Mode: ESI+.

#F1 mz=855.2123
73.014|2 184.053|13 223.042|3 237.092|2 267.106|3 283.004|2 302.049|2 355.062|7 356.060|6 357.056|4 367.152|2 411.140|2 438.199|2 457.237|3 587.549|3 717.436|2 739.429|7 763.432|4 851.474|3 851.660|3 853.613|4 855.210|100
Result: Best ion formula, uncertain: C42H40NaO18+. It comes off at 459 s.

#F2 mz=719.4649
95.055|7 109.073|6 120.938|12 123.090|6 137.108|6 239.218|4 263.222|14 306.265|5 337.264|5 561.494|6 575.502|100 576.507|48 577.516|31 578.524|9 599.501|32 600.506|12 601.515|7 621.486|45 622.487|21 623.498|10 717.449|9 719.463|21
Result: Likely the lipid PA 36:4 (C39H69O8P, [M+Na]+). A better scan would help confirm this. Estimated probability 0.87. It comes off at 409 s.
Assigned peaks: 719.463: C39H69NaO8P+ precursor | 623.498: C39H68NaO4+ | 621.486: C39H66NaO4+ | 599.501: C37H68NaO4+ | 263.222: C14H31O4+

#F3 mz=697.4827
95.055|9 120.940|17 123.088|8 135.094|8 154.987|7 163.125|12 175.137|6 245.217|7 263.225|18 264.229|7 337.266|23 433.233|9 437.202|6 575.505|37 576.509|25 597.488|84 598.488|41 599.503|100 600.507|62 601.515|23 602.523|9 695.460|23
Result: C39H70O8P+; most likely C39H69O8P as [M+H]+. No structure assigned. Class: Glycerophospholipids. Estimated probability 0.86. It comes off at 421 s.
Assigned peaks: 599.503: C39H67O4+ | 597.488: C39H65O4+ | 576.509: C37H68O4+• | 575.505: C37H67O4+ | 433.233: C21H38O7P+

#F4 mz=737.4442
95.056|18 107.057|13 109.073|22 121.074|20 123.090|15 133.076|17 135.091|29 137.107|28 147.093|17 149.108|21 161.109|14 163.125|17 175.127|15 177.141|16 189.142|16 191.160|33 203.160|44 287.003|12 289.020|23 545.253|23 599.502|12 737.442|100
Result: Fragments with one fitting formula: 137.107 C8H13N2+, 133.076 C8H9N2+. No confident formula. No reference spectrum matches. It comes off at 405 s.

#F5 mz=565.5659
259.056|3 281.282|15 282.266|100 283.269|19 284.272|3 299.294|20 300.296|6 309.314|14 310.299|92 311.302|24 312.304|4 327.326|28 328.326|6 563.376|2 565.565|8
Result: Tentative formulas, best first: C36H73N2O2+, score 0.14. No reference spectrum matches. It comes off at 444 s.

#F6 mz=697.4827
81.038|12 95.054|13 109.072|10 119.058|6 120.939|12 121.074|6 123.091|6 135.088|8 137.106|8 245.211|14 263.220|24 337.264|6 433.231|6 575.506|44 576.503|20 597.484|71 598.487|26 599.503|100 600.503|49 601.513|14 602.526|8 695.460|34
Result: C39H70O8P+; most likely C39H69O8P as [M+H]+. No structure assigned. It comes off at 425 s.

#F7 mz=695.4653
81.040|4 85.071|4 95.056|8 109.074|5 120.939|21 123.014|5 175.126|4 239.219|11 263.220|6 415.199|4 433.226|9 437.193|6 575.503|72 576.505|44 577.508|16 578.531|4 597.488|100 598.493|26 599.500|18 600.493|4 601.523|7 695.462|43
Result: Likely the lipid PA 34:2 (C37H69O8P, [M+Na]+). Estimated probability 0.89. It comes off at 474 s.
Assigned peaks: 695.462: C37H69NaO8P+ precursor | 599.500: C37H68NaO4+ | 597.488: C37H66NaO4+ | 575.503: C35H68NaO4+

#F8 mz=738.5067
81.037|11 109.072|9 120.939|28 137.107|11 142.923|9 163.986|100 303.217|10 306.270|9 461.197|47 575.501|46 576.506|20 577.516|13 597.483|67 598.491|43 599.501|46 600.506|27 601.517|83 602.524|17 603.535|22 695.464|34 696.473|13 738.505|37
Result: Best ion formula, uncertain: C39H74NNaO8P+. Another ion of the same compound would help confirm this. Estimated probability 0.82. It comes off at 425 s.
Assigned peaks: 738.505: C39H74NNaO8P+ precursor | 695.464: C37H69NaO8P+ | 601.517: C37H70NaO4+ | 599.501: C37H68NaO4+ | 598.491: C33H70NNaO4P+ | 597.483: C37H66NaO4+ | 577.516: C35H70NaO4+ | 303.217: C16H31O5+

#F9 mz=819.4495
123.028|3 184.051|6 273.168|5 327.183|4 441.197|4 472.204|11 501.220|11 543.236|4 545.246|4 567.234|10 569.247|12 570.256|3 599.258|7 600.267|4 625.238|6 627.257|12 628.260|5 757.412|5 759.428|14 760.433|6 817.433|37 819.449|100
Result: Precursor loses C2H4O2 to 759.428. No confident formula. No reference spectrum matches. It comes off at 406 s.

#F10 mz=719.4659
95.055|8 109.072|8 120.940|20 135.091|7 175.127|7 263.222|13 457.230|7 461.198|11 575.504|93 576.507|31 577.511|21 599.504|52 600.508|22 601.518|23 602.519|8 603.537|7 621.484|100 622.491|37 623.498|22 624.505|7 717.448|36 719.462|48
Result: C39H69NaO8P+; most likely C39H69O8P as [M+Na]+. No structure assigned. Class: Glycerophospholipids. A better scan would help confirm this. Estimated probability 0.84. It comes off at 445 s.
Assigned peaks: 719.462: C39H69NaO8P+ precursor | 623.498: C39H68NaO4+ | 622.491: C39H67NaO4+• | 621.484: C39H66NaO4+ | 599.504: C37H68NaO4+ | 457.230: C21H39NaO7P+ | 263.222: C14H31O4+

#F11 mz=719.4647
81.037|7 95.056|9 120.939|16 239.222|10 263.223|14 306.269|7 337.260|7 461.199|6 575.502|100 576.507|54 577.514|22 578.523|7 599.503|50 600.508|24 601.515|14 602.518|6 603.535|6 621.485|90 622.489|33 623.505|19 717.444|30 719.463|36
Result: Best ion formula, uncertain: C39H69NaO8P+. A better scan would help confirm this. It comes off at 438 s.

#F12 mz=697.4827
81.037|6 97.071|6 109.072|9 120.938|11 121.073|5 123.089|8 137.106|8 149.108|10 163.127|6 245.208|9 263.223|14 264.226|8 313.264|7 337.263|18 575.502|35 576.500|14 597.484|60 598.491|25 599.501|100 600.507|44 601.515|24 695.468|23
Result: C39H70O8P+; most likely C39H69O8P as [M+H]+. No structure assigned. It comes off at 422 s.

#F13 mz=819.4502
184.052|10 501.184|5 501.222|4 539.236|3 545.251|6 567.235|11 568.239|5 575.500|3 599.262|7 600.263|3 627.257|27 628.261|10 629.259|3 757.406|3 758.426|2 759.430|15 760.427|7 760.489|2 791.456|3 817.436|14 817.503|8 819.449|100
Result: Precursor loses CO to 791.456, C2H4O2 to 759.430. No confident formula. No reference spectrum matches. It comes off at 404 s.

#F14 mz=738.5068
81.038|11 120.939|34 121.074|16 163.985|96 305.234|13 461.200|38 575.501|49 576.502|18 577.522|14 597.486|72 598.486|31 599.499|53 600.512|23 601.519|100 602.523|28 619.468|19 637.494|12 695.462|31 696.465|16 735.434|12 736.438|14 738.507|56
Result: Likely the lipid PE 34:2 (C39H74NO8P, [M+Na]+). Another ion of the same compound would help confirm this. Estimated probability 0.77. It comes off at 422 s.
Assigned peaks: 738.507: C39H74NNaO8P+ precursor | 695.462: C37H69NaO8P+ | 599.499: C37H68NaO4+ | 577.522: C37H69O4+ | 305.234: C16H33O5+

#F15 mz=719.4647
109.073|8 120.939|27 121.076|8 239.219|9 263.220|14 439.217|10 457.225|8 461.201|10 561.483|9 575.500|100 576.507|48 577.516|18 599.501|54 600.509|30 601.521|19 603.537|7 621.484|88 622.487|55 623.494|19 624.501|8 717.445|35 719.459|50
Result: Best ion formula, uncertain: C39H69NaO8P+. A better scan would help confirm this. It comes off at 442 s.

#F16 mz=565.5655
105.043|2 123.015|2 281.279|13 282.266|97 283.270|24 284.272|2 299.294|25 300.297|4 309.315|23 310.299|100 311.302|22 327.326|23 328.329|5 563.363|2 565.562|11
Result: Tentative formulas, best first: C36H73N2O2+, score 0.13. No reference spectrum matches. It comes off at 443 s.

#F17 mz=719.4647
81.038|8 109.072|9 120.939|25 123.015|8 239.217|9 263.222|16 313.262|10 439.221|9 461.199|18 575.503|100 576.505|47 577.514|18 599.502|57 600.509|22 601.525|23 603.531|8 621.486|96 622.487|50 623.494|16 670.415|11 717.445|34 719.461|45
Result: Likely the lipid PA 36:4 (C39H69O8P, [M+Na]+). A better scan would help confirm this. Estimated probability 0.77. It comes off at 443 s.
Assigned peaks: 719.461: C39H69NaO8P+ precursor | 621.486: C39H66NaO4+ | 599.502: C37H68NaO4+ | 439.221: C21H37NaO6P+ | 263.222: C14H31O4+

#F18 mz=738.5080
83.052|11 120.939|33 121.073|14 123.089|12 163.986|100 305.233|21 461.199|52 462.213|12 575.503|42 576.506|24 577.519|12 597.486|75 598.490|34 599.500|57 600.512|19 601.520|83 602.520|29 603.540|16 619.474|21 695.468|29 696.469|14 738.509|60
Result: Best ion formula, uncertain: C39H74NNaO8P+. Another ion of the same compound would help confirm this. Estimated probability 0.85. It comes off at 424 s.
Assigned peaks: 738.509: C39H74NNaO8P+ precursor | 619.474: C37H66NO4P+• | 599.500: C37H68NaO4+ | 305.233: C16H33O5+

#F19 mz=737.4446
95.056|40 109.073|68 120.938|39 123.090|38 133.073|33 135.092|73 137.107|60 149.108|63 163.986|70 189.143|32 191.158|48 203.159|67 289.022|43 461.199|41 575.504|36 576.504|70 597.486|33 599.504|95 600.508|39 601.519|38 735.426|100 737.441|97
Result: Fragments with one fitting formula: 137.107 C8H13N2+. No confident formula. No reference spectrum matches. It comes off at 407 s.

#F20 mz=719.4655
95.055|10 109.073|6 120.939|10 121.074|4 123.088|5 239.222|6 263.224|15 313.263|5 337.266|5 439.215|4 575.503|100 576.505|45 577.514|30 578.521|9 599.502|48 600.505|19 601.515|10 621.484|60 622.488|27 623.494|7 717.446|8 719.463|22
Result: Likely the lipid PA 36:4 (C39H69O8P, [M+Na]+). A better scan would help confirm this. Estimated probability 0.87. It comes off at 407 s.
Assigned peaks: 719.463: C39H69NaO8P+ precursor | 621.484: C39H66NaO4+ | 599.502: C37H68NaO4+

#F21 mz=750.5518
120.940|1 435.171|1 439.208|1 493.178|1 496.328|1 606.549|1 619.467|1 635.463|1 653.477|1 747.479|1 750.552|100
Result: The ion is C41H77NNaO9+. A better scan would help confirm this. It comes off at 426 s.

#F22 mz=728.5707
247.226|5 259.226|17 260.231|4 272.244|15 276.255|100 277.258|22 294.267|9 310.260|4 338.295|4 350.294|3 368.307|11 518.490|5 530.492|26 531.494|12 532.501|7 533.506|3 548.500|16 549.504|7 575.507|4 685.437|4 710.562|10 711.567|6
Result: A weak lead: HexCer 35:2;O3, C41H77NO9, [M+H]+. A better scan would help confirm this. Estimated probability 0.68. It comes off at 426 s.
Assigned peaks: 530.492: C35H64NO2+ | 368.307: C26H40O+• | 276.255: C15H34NO3+ | 259.226: C15H31O3+ | 247.226: C14H31O3+

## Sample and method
Organism: Chroogomphus ochraceus
Mass spectrometer: impact HD
Setting: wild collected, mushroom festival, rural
Material: mushroom fruiting body tissue
Extract: methanol
Project: Mount Pisgah Mushrooms 2019 Samples
